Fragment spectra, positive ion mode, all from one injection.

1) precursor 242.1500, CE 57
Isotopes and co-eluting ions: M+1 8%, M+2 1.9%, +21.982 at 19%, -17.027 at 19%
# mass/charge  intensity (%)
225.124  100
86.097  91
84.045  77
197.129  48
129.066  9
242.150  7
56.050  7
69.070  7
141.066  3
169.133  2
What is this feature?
Tentatively CC(C)CC1NC(=O)C(CCC(N)=O)NC1=O or a related isomer (C11H19N3O3, [M+H]+). Likely class: Carboxylic acids and derivatives. Confidence 0.64. tR 59 s.
Peak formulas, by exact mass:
- 56.050 C3H6N+ (loss of C8H14N2O3)
- 69.070 C5H9+ (loss of C6H11N3O3)
- 84.045 C4H6NO+ (loss of C7H14N2O2)
- 86.097 C5H12N+ (loss of C6H8N2O3)
- 129.066 C5H9N2O2+ (loss of C6H11NO)
- 197.129 C10H17N2O2+ (loss of CH3NO)
- 225.124 C11H17N2O3+ (loss of NH3)
- 242.150 C11H20N3O3+ precursor
Ranked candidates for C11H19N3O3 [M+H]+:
- 64% CC(C)CC1NC(=O)C(CCC(N)=O)NC1=O
- 3% 3-(5-butan-2-yl-3,6-dioxopiperazin-2-yl)propanamide, CCC(C)C1NC(=O)C(CCC(N)=O)NC1=O (in silico)
- 33% something else

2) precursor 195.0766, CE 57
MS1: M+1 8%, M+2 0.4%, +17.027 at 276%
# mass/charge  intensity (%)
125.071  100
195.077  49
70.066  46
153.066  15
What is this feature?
Tentatively O=C(O)CC1NC(=O)C2CCCN2C1=O or a related isomer (C9H12N2O4, [M+H-H2O]+). Confidence 0.61. tR 70 s.
Peak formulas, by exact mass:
- 70.066 C4H8N+ (loss of C5H3NO3)
- 125.071 C6H9N2O+ (loss of C3H2O2)
- 153.066 C7H9N2O2+ (loss of C2H2O)
- 195.077 C9H11N2O3+ precursor
Ranked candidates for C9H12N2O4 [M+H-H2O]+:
- 61% O=C(O)CC1NC(=O)C2CCCN2C1=O
- 39% something else

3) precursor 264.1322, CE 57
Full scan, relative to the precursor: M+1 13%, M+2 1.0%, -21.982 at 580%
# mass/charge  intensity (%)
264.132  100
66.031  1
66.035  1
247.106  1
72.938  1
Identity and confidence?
Tentatively CC(C)CC1NC(=O)C(CCC(N)=O)NC1=O or a related isomer (C11H19N3O3, [M+Na]+). Likely class: Carboxylic acids and derivatives. Another ion of the same compound would help confirm this. Confidence 0.59. tR 60 s.
Peak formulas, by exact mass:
- 66.031 C2H5NNa+ (loss of C9H14N2O3)
- 66.035 C4H4N+ (loss of C7H15N2NaO3)
- 247.106 C11H16N2NaO3+ (loss of NH3)
- 264.132 C11H19N3NaO3+ precursor

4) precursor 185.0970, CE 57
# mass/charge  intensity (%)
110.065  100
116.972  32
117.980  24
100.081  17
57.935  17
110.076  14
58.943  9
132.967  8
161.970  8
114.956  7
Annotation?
Losses from the precursor: C2H5NO2 to 110.065. The spectrum may be mixed. tR 48 s.

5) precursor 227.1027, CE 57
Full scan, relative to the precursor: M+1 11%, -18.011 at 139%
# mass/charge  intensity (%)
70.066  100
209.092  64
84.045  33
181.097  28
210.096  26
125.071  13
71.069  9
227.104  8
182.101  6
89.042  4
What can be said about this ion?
Tentatively Cyclo(Pro-Glu), O=C(O)CCC1NC(=O)C2CCCN2C1=O or a related isomer (C10H14N2O4, [M+H]+). Likely class: Carboxylic acids and derivatives. Confidence 0.63. tR 68 s.
Peak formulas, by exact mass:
- 70.066 C4H8N+ (loss of C6H7NO4)
- 84.045 C4H6NO+ (loss of C6H9NO3)
- 125.071 C6H9N2O+ (loss of C4H6O3)
- 181.097 C9H13N2O2+ (loss of CH2O2)
- 209.092 C10H13N2O3+ (loss of H2O)
- 227.104 C10H15N2O4+ precursor
Ranked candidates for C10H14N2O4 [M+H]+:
- 63% Cyclo(Pro-Glu), O=C(O)CCC1NC(=O)C2CCCN2C1=O
- 4% CC(C(=O)O)N1CC(=O)N2CCCC2C1=O
- 33% something else

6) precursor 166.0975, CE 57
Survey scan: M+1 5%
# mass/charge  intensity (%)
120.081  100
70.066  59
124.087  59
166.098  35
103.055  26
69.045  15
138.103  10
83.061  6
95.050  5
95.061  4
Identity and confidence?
Likely formula C8H11N3O ([M+H]+, ion C8H12N3O+). Confidence 0.73. tR 70 s.
Peak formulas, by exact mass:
- 69.045 C3H5N2+ (loss of C5H7NO)
- 70.066 C4H8N+ (loss of C4H4N2O)
- 83.061 C4H7N2+ (loss of C4H5NO)
- 95.050 C6H7O+ (loss of C2H5N3)
- 95.061 C5H7N2+ (loss of C3H5NO)
- 124.087 C6H10N3+ (loss of C2H2O)
- 138.103 C7H12N3+ (loss of CO)
- 166.098 C8H12N3O+ precursor

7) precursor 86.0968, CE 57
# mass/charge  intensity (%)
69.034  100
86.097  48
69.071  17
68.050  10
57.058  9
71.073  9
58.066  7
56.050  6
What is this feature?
Composition C5H12N+; not identified further. The spectrum may be mixed. tR 76 s.

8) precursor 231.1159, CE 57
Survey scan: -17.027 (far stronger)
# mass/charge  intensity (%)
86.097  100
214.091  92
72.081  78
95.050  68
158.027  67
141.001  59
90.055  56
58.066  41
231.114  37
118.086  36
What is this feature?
Ion formula probably C10H19N2O2S+. This scan alone may not settle the call. Confidence 0.82. tR 54 s.
Peak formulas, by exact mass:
- 58.066 C3H8N+ (loss of C7H11NO2S)
- 72.081 C4H10N+ (loss of C6H9NO2S)
- 86.097 C5H12N+ (loss of C5H7NO2S)
- 90.055 C3H8NO2+ (loss of C7H11NS)
- 95.050 C6H7O+ (loss of C4H12N2OS)
- 118.086 C5H12NO2+ (loss of C5H7NS)
- 158.027 C6H8NO2S+ (loss of C4H11N)
- 214.091 C10H16NO2S+ (loss of NH3)

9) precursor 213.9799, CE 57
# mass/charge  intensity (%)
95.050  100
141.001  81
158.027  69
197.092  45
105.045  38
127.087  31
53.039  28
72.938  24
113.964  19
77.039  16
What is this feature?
No annotation. The spectrum may be mixed. tR 60 s.

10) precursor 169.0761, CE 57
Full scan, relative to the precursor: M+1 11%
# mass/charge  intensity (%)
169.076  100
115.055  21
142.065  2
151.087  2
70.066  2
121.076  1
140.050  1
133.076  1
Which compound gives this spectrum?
Tentatively Norharman, c1ccc2c(c1)[nH]c1cnccc12 or a related isomer (C11H8N2, [M+H]+). Likely class: Indoles and derivatives. Confidence 0.54. tR 46 s.
Peak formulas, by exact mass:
- 115.055 C9H7+ (loss of C2H2N2)
- 142.065 C10H8N+ (loss of HCN)
- 169.076 C11H9N2+ precursor
Ranked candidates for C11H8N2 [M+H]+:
- 38% Norharman, c1ccc2c(c1)[nH]c1cnccc12
- 4% 5-Carboline, c1ccc2c(c1)[nH]c1ccncc12
- 58% something else

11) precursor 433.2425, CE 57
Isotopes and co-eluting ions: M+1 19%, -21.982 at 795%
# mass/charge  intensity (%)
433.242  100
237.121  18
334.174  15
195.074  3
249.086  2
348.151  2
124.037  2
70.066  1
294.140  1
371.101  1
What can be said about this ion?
Likely formula C20H34N4O5 ([M+Na]+, ion C20H34N4NaO5+). Confidence 0.87. tR 62 s.
Peak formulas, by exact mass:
- 70.066 C4H8N+
- 124.037 C4H7NNaO2+
- 237.121 C10H18N2NaO3+ (loss of C10H16N2O2)
- 249.086 C10H14N2NaO4+ (loss of C10H20N2O)
- 334.174 C15H25N3NaO4+ (loss of C5H9NO)
- 433.242 C20H34N4NaO5+ precursor

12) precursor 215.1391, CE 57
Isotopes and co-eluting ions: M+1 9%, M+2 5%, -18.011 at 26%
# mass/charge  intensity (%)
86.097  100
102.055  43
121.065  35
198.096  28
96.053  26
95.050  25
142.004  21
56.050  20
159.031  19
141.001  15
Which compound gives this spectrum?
Likely formula C10H18N2O3 ([M+H]+, ion C10H19N2O3+). Confidence 0.76. tR 65 s.
Peak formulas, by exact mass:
- 56.050 C3H6N+ (loss of C7H13NO3)
- 86.097 C5H12N+ (loss of C5H7NO3)
- 95.050 C6H7O+ (loss of C4H12N2O2)
- 102.055 C4H8NO2+ (loss of C6H11NO)
- 121.065 C8H9O+ (loss of C2H10N2O2)

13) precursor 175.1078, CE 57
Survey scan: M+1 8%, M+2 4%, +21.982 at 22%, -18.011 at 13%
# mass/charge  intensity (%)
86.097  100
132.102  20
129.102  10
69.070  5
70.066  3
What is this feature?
Tentatively 2-(carbamoylamino)-3-methylpentanoic acid, CCC(C)C(NC(N)=O)C(=O)O or a related isomer (C7H14N2O3, [M+H]+). Likely class: Carboxylic acids and derivatives. Confidence 0.51. tR 58 s.
Peak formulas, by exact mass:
- 69.070 C5H9+ (loss of C2H6N2O3)
- 86.097 C5H12N+ (loss of C2H3NO3)
- 129.102 C6H13N2O+ (loss of CH2O2)
- 132.102 C6H14NO2+ (loss of HNCO)
Ranked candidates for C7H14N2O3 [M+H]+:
- 40% 2-(carbamoylamino)-3-methylpentanoic acid, CCC(C)C(NC(N)=O)C(=O)O
- 4% CC(C)CC(NC(N)=O)C(=O)O
- 56% something else

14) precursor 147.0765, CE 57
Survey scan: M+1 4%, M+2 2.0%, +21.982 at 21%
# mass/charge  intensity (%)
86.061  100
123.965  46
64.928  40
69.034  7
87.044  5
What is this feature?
[M+H]+ of C5H10N2O3; best candidate, uncertain: 4-Ureido-butyric acid, NC(=O)NCCCC(=O)O. Confidence 0.50. tR 74 s.
Peak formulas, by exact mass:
- 69.034 C4H5O+ (loss of CH6N2O2)
- 86.061 C4H8NO+ (loss of CH3NO2)
- 87.044 C4H7O2+ (loss of CH4N2O)
Ranked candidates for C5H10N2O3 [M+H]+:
- 50% 4-Ureido-butyric acid, NC(=O)NCCCC(=O)O
- 50% something else

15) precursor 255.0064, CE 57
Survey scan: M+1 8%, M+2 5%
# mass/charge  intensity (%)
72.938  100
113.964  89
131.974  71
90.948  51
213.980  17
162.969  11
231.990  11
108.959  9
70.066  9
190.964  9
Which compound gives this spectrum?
Reads as inorganic or metal-containing ion. Confidence 0.80. tR 59 s.

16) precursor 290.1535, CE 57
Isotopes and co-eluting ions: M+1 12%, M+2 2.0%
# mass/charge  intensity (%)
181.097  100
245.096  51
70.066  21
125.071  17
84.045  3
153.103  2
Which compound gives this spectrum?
Ion formula probably C12H24N3O3S+. Confidence 0.62. tR 73 s.
Peak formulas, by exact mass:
- 70.066 C4H8N+
- 125.071 C6H9N2O+ (loss of C6H15NO2S)
- 181.097 C9H13N2O2+ (loss of C3H11NOS)
- 245.096 C10H17N2O3S+ (loss of C2H7N)

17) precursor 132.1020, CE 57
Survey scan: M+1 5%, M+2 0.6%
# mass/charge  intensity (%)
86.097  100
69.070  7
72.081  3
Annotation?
Tentatively Leucine, CC(C)CC(N)C(=O)O or a related isomer (C6H13NO2, [M+H]+). Likely class: Carboxylic acids and derivatives. Confidence 0.55. tR 76 s.
Peak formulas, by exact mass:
- 69.070 C5H9+ (loss of CH5NO2)
- 86.097 C5H12N+ (loss of CH2O2)
Ranked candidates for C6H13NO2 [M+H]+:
- 27% Leucine, CC(C)CC(N)C(=O)O
- 9% Isoleucine, CCC(C)C(N)C(=O)O
- 64% something else

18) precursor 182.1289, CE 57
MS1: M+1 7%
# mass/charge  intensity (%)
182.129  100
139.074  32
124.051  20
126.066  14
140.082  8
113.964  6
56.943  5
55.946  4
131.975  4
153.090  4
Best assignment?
Likely formula C9H15N3O ([M+H]+, ion C9H16N3O+). Confidence 0.86. tR 46 s.
Peak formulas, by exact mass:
- 124.051 C5H6N3O+ (loss of C4H10)
- 126.066 C5H8N3O+ (loss of C4H8)
- 139.074 C6H9N3O+•
- 140.082 C6H10N3O+ (loss of C3H6)
- 153.090 C7H11N3O+•
- 182.129 C9H16N3O+ precursor

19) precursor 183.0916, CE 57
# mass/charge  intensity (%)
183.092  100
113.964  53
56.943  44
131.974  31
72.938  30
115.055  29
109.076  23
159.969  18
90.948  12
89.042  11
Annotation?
Ion formula probably C12H11N2+. Some main peaks are unassigned, so the spectrum may be mixed. The spectrum may be mixed. tR 57 s.

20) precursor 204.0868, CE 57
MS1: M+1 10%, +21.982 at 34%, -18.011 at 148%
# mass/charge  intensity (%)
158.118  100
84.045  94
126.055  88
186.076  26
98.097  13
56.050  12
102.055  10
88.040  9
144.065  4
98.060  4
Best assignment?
Composition C8H14NO5+; not identified further. Confidence 1.00. tR 56 s.
Peak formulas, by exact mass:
- 56.050 C3H6N+ (loss of C5H8O5)
- 84.045 C4H6NO+ (loss of C4H8O4)
- 88.040 C3H6NO2+ (loss of C5H8O3)
- 98.097 C6H12N+ (loss of C2H2O5)
- 102.055 C4H8NO2+ (loss of C4H6O3)
- 126.055 C6H8NO2+ (loss of C2H6O3)
- 186.076 C8H12NO4+ (loss of H2O)
Ranked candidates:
- 21% N-acetylglucosamine, CC(=O)NC1C(O)OC(CO)C(O)C1O as [M+H-H2O]+
- 7% CC1=NC2C(O1)OC(CO)C(O)C2O as [M+H]+
- 6% CC(=O)NC1C2OCC(O2)C(O)C1O as [M+H]+
- 3% 2-Acetamidoglucal, CC(=O)NC1=COC(CO)C(O)C1O as [M+H]+
- 63% something else

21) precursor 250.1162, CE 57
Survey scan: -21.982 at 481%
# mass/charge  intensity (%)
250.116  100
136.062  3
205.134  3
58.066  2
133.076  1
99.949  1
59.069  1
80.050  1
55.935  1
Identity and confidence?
Likely formula C10H17N3O3 ([M+Na]+, ion C10H17N3NaO3+). Likely class: Carboxylic acids and derivatives. Another ion of the same compound would help confirm this. Confidence 0.84. tR 50 s.
Peak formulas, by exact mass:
- 58.066 C3H8N+ (loss of C7H9N2NaO3)
- 80.050 C5H6N+ (loss of C5H11N2NaO3)
- 133.076 C8H9N2+ (loss of C2H8NNaO3)
- 250.116 C10H17N3NaO3+ precursor

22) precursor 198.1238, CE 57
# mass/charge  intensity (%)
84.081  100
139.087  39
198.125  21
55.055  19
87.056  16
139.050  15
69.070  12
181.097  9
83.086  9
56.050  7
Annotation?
Ion formula probably C9H16N3O2+. Confidence 0.77. The spectrum may be mixed. tR 66 s.
Peak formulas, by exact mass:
- 55.055 C4H7+ (loss of C5H9N3O2)
- 56.050 C3H6N+ (loss of C6H10N2O2)
- 69.070 C5H9+ (loss of C4H7N3O2)
- 83.086 C6H11+ (loss of C3H5N3O2)
- 84.081 C5H10N+ (loss of C4H6N2O2)
- 87.056 C3H7N2O+ (loss of C6H9NO)
- 139.050 C6H7N2O2+ (loss of C3H9N)
- 139.087 C7H11N2O+ (loss of C2H5NO)
- 181.097 C9H13N2O2+ (loss of NH3)
- 198.125 C9H16N3O2+ precursor

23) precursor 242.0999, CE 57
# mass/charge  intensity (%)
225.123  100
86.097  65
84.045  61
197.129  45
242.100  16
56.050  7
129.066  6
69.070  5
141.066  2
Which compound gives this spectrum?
Composition C9H17NNaO5+; not identified further. Another ion of the same compound would help confirm this. Some main peaks are unassigned, so the spectrum may be mixed. The spectrum may be mixed. tR 57 s.

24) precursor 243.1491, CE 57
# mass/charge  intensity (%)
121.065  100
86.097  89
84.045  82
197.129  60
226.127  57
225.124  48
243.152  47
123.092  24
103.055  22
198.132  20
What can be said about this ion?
Ion formula probably C15H19N2O+. The call may need more than this one scan. Confidence 0.75. The spectrum may be mixed. tR 55 s.
Peak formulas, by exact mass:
- 84.045 C4H6NO+ (loss of C11H13N)
- 86.097 C5H12N+ (loss of C10H7NO)
- 103.055 C8H7+ (loss of C7H12N2O)
- 121.065 C8H9O+ (loss of C7H10N2)
- 123.092 C7H11N2+ (loss of C8H8O)
- 243.152 C15H19N2O+ precursor

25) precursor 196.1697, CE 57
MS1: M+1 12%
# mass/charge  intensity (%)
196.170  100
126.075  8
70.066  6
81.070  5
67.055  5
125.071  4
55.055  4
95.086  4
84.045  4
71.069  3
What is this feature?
Composition C12H22NO+; not identified further. Confidence 1.00. tR 66 s.
Peak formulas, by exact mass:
- 55.055 C4H7+ (loss of C8H15NO)
- 67.055 C5H7+ (loss of C7H15NO)
- 70.066 C4H8N+ (loss of C8H14O)
- 81.070 C6H9+ (loss of C6H13NO)
- 84.045 C4H6NO+ (loss of C8H16)
- 95.086 C7H11+ (loss of C5H11NO)
- 196.170 C12H22NO+ precursor

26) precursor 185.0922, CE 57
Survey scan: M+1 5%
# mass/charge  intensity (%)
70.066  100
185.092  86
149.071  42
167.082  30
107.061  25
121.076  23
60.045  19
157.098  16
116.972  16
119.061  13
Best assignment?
Tentatively O=C1NC(CO)C(=O)N2CCCC12 or a related isomer (C8H12N2O3, [M+H]+). Confidence 0.58. tR 62 s.
Peak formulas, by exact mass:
- 60.045 C2H6NO+ (loss of C6H7NO2)
- 70.066 C4H8N+ (loss of C4H5NO3)
- 107.061 C6H7N2+ (loss of C2H6O3)
- 119.061 C7H7N2+ (loss of CH6O3)
- 121.076 C7H9N2+ (loss of CH2O2 + H2O)
- 149.071 C8H9N2O+ (loss of 2 H2O)
- 157.098 C7H13N2O2+ (loss of CO)
- 167.082 C8H11N2O2+ (loss of H2O)
- 185.092 C8H13N2O3+ precursor
Ranked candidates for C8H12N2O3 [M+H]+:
- 58% O=C1NC(CO)C(=O)N2CCCC12
- 4% O=C1C(CO)NC(=O)N2CCCC12
- 38% something else

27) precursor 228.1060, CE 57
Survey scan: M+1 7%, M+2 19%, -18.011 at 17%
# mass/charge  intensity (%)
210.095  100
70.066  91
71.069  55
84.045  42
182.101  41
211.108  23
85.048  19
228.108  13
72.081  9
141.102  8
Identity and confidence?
Composition C10H15N2O4+; not identified further. What was isolated is the M+1 isotope of that ion. tR 64 s.

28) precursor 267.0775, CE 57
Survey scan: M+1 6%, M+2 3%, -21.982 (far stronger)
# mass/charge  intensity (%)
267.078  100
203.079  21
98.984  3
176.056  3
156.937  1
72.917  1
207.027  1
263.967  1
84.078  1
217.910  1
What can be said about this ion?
Ion formula probably C10H16N2NaO3S+. Confidence 0.62. tR 70 s.
Peak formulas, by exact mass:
- 176.056 C7H9N2NaO2+•
- 203.079 C9H12N2NaO2+ (loss of CH4OS)
- 267.078 C10H16N2NaO3S+ precursor
Ranked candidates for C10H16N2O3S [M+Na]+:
- 37% Cyclo(L-Pro-OMet), C[S+]([O-])CCC1NC(=O)C2CCCN2C1=O
- 63% something else

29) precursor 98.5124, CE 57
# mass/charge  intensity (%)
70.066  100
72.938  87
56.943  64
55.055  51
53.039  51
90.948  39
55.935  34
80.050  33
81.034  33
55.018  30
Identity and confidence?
Unknown. The spectrum may be mixed. tR 47 s.

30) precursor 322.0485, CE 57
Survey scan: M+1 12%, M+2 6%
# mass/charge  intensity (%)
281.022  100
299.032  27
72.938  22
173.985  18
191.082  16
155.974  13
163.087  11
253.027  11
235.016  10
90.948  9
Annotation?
Reads as iron adduct ion (FeC12H16N3O4+). Confidence 0.83. tR 65 s.

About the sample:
Instrument: Thermo Q Exactive HF hybrid Orbitrap
Treatment: Venlafaxinehydrochloride
Run type: medium control
Medium: Brain Heart Infusion
Material: bacterial growth medium
Dose: 20 µM
Run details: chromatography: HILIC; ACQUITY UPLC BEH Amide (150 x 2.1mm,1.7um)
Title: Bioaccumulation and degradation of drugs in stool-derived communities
